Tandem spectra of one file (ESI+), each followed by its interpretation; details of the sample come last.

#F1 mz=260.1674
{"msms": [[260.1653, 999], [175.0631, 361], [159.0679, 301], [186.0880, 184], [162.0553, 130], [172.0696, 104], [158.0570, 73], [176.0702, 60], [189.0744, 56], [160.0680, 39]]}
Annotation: Likely calcium adduct ion: CaC15H26N+. RT 3.3 min.

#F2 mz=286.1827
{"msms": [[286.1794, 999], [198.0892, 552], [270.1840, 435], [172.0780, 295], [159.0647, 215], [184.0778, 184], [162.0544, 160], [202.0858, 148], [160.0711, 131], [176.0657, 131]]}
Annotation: C18H24NO2+; most likely C18H23NO2 as [M+H]+. No structure assigned. RT 3.7 min.

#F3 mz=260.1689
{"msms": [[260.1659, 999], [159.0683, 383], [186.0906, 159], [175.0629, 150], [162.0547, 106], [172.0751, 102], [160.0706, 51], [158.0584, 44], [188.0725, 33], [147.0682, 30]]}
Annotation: Likely calcium adduct ion: CaC15H26N+. RT 3.8 min.

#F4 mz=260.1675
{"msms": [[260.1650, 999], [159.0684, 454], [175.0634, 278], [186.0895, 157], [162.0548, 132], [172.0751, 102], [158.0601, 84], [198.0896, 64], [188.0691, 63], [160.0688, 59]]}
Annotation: Likely calcium adduct ion: CaC15H26N+. RT 3.4 min.

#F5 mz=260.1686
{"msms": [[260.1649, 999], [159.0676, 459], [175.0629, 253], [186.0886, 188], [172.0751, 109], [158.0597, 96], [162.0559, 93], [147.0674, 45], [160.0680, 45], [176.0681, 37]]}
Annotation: Likely calcium adduct ion: CaC15H26N+. RT 3.6 min.

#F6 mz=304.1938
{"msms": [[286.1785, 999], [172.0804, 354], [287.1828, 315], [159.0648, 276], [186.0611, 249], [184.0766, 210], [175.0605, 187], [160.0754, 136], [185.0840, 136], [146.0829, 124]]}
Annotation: Ion formula probably C18H26NO3+. A better scan would help confirm this. Much of the strong signal is not assigned to this ion. RT 3.7 min.

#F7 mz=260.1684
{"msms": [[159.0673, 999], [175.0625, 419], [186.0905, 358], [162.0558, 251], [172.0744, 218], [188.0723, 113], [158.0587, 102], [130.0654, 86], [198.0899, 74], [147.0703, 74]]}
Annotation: Likely calcium adduct ion: CaC15H26N+. RT 3.6 min.

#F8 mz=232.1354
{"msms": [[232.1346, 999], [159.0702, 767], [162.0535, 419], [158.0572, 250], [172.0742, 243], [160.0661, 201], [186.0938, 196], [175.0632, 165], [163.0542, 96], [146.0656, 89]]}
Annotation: Ion formula probably C14H18NO2+. A better scan would help confirm this. RT 3.4 min.

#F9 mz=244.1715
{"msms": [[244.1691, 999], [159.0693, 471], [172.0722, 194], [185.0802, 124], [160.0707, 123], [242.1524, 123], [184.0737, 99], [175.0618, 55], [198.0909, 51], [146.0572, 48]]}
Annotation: Ion formula probably C16H22NO+. A better scan would help confirm this. RT 3.8 min.

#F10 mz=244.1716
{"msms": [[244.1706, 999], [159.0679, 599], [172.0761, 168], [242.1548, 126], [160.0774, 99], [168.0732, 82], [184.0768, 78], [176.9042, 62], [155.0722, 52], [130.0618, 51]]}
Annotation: Ion formula probably C16H22NO+. A better scan would help confirm this. RT 3.6 min.
Annotated peaks: 244.1706 = C16H22NO+ (precursor); 172.0761 = C11H10NO+ (loss of C5H12); 160.0774 = C10H10NO+ (loss of C6H12)

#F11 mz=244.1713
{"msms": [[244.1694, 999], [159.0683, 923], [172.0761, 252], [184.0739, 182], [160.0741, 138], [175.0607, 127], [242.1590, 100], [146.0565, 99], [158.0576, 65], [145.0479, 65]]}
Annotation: Ion formula probably C16H22NO+. A better scan would help confirm this. RT 3.7 min.
Annotated peaks: 244.1694 = C16H22NO+ (precursor); 172.0761 = C11H10NO+ (loss of C5H12)

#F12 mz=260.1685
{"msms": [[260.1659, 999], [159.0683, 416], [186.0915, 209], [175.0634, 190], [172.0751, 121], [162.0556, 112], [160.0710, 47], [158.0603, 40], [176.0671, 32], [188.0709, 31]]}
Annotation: Likely calcium adduct ion: CaC15H26N+. RT 3.8 min.

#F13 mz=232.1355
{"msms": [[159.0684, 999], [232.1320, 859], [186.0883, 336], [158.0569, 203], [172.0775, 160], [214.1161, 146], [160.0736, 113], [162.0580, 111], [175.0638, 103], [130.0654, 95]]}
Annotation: Ion formula probably C14H18NO2+. A better scan would help confirm this. RT 3.4 min.
Annotated peaks: 232.1320 = C14H18NO2+ (precursor); 172.0775 = C11H10NO+ (loss of C3H8O); 130.0654 = C9H8N+ (loss of C5H10O2)
Chance of each structure for C14H17NO2 [M+H]+: 1-hydroxy-2-pentylquinolin-4-one, CCCCCc1cc(=O)c2ccccc2n1O, p=30%; none of these, p=70%

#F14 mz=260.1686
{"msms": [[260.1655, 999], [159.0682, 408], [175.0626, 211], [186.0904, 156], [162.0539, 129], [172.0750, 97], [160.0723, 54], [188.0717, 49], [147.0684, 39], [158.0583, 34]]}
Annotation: Likely calcium adduct ion: CaC15H26N+. RT 3.8 min.

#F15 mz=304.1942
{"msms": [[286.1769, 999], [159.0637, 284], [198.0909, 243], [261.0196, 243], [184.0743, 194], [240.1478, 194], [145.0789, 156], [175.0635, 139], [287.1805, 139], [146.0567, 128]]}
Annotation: Ion formula probably C18H26NO3+. A better scan would help confirm this. Much of the strong signal is not assigned to this ion. RT 3.8 min.

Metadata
Organism: Pseudomonas aeruginosa
Mass spectrometer: microTOF LC
Preparation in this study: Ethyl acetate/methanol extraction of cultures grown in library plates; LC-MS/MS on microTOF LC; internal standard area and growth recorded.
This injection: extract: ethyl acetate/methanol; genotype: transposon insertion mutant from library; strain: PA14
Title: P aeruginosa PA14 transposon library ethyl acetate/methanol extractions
